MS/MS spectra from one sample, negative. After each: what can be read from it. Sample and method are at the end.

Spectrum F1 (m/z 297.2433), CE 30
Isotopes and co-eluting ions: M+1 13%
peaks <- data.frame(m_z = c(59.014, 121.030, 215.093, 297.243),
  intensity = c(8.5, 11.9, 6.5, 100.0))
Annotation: Ion formula C18H33O3-; adduct and structure open. Eluted at 81 s.

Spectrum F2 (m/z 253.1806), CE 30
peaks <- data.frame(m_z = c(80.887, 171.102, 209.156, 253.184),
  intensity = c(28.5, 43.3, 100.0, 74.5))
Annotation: Ion C15H25O3-, likely [M-H]- of C15H26O3; structure open. The spectrum may be mixed. Eluted at 80 s.
Annotated peaks: 253.184 C15H25O3- precursor; 209.156 C13H21O2-; 171.102 C9H15O3-

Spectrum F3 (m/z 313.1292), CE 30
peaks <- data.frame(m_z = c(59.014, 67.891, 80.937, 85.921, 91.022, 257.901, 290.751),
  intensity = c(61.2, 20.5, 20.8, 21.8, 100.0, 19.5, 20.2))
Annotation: Best ion formula, uncertain: C15H21O7-. This scan alone may not settle the call. The spectrum may be mixed. Eluted at 80 s.

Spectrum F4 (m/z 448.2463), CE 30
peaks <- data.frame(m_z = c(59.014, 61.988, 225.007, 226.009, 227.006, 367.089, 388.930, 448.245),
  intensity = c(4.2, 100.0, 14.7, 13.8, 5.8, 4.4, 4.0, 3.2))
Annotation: Ranked ion formulas (unconfirmed): C21H39NO7P- (66% of fragment height). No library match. The spectrum may be mixed. Eluted at 80 s.

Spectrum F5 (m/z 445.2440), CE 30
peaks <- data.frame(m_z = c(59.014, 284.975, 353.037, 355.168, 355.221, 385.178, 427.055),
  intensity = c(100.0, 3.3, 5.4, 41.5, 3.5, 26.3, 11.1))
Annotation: Best ion formula, uncertain: C22H37O9-. This ion alone may not settle the call. The spectrum may be mixed. Eluted at 80 s.
Annotated peaks: 59.014 C2H3O2-

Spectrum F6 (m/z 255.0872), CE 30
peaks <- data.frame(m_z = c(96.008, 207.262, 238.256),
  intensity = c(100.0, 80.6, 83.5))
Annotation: Ion formula C12H15O6-; adduct and structure open. This scan alone may not settle the call. The spectrum may be mixed. Eluted at 80 s.

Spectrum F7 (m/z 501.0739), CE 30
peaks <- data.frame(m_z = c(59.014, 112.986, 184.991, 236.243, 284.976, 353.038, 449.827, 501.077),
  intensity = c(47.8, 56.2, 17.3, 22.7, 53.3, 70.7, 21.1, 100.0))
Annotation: Reads as metal adduct ion. The spectrum may be mixed. Eluted at 80 s.

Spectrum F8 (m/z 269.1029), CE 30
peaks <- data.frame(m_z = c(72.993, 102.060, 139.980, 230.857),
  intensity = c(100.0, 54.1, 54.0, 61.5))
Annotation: Best ion formula, uncertain: C13H17O6-. This ion alone may not settle the call. The spectrum may be mixed. Eluted at 80 s.

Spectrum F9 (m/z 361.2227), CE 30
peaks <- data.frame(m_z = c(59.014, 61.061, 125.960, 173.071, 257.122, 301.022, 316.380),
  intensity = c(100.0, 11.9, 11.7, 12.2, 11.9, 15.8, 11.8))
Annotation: Best ion formula, uncertain: C18H33O7-. The spectrum may be mixed. Eluted at 80 s.
Annotated peaks: 59.014 C2H3O2-

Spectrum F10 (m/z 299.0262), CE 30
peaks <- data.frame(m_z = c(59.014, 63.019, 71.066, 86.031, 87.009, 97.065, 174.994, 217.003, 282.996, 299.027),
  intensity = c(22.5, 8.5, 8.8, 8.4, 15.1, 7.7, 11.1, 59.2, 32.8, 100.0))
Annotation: Formula: undetermined. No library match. The spectrum may be mixed. Eluted at 81 s.

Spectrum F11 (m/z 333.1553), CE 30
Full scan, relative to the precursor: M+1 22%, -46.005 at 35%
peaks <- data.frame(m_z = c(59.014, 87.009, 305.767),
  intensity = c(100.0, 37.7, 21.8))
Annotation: Best ion formula, uncertain: C15H25O8-. Eluted at 81 s.
Annotated peaks: 87.009 C3H3O3-; 59.014 C2H3O2-

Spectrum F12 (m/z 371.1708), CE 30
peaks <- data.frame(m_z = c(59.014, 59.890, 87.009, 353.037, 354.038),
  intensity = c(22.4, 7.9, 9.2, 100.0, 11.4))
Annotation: Best ion formula, uncertain: C18H27O8-. This scan alone may not settle the call. Some main peaks are unassigned, so the spectrum may be mixed. The spectrum may be mixed. Eluted at 80 s.

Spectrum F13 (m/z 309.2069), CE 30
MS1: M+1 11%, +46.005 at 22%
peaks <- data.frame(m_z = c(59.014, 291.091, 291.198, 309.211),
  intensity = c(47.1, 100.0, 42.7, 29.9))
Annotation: Best ion formula, uncertain: C18H29O4-. This scan alone may not settle the call. Eluted at 81 s.

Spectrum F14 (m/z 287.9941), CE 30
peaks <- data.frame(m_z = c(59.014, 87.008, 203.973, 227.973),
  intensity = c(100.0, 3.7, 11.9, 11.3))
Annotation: Neutral losses: C2H4O2 to 227.973. Ranked ion formulas (unconfirmed): C8H8N3O5P2- (82% of fragment height); C10H8Cl2N3O3- (82% of fragment height). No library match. Eluted at 81 s.

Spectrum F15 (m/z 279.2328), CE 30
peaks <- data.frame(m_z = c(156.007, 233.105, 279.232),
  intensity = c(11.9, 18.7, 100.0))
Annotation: Ion formula C18H31O2-; adduct and structure open. This scan alone may not settle the call. The spectrum may be mixed. Eluted at 81 s.

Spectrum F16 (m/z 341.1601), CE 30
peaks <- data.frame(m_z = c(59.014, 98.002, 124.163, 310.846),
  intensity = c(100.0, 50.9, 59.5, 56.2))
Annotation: Best ion formula, uncertain: C17H25O7-. The spectrum may be mixed. Eluted at 80 s.
Annotated peaks: 98.002 C4H2O3-•; 59.014 C2H3O2-

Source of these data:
Organism or sample type: Caenorhabditis elegans
Instrument: Thermo Orbitrap ID-X Tribrid
Genotype: wild type
Material: whole worms (day 1 adults)
Time: day 1 adult
Medium: NGM plates with OP50, 51 mM NaCl
Method: negative mode lipidomics, C18
This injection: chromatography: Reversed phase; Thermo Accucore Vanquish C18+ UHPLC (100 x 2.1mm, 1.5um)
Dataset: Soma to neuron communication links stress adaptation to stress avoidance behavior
